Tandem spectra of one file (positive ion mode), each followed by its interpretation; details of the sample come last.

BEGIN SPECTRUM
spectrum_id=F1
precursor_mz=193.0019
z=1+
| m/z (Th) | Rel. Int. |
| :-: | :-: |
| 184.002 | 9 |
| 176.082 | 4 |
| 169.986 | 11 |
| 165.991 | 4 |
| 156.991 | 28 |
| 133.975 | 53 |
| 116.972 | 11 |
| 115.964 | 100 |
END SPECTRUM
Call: Likely inorganic or metal-containing ion. RT = 741 s

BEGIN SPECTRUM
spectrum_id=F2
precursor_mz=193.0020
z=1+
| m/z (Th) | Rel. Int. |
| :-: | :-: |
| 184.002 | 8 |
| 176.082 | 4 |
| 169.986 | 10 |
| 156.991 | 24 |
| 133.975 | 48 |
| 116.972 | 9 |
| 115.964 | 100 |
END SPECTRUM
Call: Likely inorganic or metal-containing ion. RT = 746 s

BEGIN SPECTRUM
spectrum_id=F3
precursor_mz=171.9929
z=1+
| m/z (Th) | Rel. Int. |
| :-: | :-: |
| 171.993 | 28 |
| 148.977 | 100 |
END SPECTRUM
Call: Likely inorganic or metal-containing ion. RT = 757 s

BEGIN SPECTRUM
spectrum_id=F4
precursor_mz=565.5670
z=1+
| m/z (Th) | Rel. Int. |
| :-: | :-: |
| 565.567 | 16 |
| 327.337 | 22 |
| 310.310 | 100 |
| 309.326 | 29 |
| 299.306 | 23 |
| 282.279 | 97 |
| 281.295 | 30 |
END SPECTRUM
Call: Likely N-[2-(hexadecanoylamino)ethyl]octadecanamide, CCCCCCCCCCCCCCCCCC(=O)NCCNC(=O)CCCCCCCCCCCCCCC or a close isomer (C36H72N2O2, [M+H]+). Likely class: Fatty Acyls. RT = 747 s.
Peak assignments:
  565.567: precursor
  327.337: C20H43N2O+
  310.310: C20H40NO+
  309.326: C20H41N2+
  299.306: C18H39N2O+
  282.279: C18H36NO+
  281.295: C18H37N2+
Possible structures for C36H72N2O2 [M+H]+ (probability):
  N-[2-(hexadecanoylamino)ethyl]octadecanamide, CCCCCCCCCCCCCCCCCC(=O)NCCNC(=O)CCCCCCCCCCCCCCC, p=73%
  none of these, p=27%

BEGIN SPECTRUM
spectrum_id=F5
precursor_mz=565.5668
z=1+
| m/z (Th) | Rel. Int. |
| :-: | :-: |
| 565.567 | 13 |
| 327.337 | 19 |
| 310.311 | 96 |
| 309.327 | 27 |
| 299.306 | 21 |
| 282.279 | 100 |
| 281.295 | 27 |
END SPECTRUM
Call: Likely N-[2-(hexadecanoylamino)ethyl]octadecanamide, CCCCCCCCCCCCCCCCCC(=O)NCCNC(=O)CCCCCCCCCCCCCCC or a close isomer (C36H72N2O2, [M+H]+). Likely class: Fatty Acyls. RT = 741 s.
Peak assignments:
  565.567: precursor
  327.337: C20H43N2O+
  310.311: C20H40NO+
  309.327: C20H41N2+
  299.306: C18H39N2O+
  282.279: C18H36NO+
  281.295: C18H37N2+
Possible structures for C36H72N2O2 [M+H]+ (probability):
  N-[2-(hexadecanoylamino)ethyl]octadecanamide, CCCCCCCCCCCCCCCCCC(=O)NCCNC(=O)CCCCCCCCCCCCCCC, p=73%
  none of these, p=27%

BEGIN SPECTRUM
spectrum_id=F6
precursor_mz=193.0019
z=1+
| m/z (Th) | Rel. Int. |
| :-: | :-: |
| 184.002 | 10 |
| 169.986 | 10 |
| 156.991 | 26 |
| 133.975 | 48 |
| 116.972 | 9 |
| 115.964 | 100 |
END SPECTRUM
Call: Likely inorganic or metal-containing ion. RT = 752 s

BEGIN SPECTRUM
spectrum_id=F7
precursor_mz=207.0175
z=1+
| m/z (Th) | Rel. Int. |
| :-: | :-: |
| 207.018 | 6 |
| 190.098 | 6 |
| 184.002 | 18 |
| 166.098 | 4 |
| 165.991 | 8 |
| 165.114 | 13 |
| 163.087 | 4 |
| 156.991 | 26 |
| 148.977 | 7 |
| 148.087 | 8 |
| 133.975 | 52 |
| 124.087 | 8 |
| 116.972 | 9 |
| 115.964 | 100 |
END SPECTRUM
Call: No confident formula. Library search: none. RT = 752 s

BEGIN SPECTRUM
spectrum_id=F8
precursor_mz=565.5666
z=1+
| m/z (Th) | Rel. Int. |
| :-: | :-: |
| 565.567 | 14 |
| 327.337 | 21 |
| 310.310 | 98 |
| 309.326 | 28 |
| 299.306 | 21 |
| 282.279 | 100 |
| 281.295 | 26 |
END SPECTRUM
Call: Likely N-[2-(hexadecanoylamino)ethyl]octadecanamide, CCCCCCCCCCCCCCCCCC(=O)NCCNC(=O)CCCCCCCCCCCCCCC or a close isomer (C36H72N2O2, [M+H]+). Likely class: Fatty Acyls. RT = 758 s.
Peak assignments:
  565.567: precursor
  327.337: C20H43N2O+
  310.310: C20H40NO+
  309.326: C20H41N2+
  299.306: C18H39N2O+
  282.279: C18H36NO+
  281.295: C18H37N2+
Possible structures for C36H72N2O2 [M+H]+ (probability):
  N-[2-(hexadecanoylamino)ethyl]octadecanamide, CCCCCCCCCCCCCCCCCC(=O)NCCNC(=O)CCCCCCCCCCCCCCC, p=73%
  none of these, p=27%

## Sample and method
Instrument: Q Exactive
Study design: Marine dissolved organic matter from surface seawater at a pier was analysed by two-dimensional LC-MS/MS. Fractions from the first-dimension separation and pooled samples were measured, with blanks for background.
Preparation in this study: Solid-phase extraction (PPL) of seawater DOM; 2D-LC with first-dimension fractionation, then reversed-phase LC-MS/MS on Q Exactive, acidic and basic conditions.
Run type: pooled QC
Method: basic mobile phase
Study: 2D-DOM I
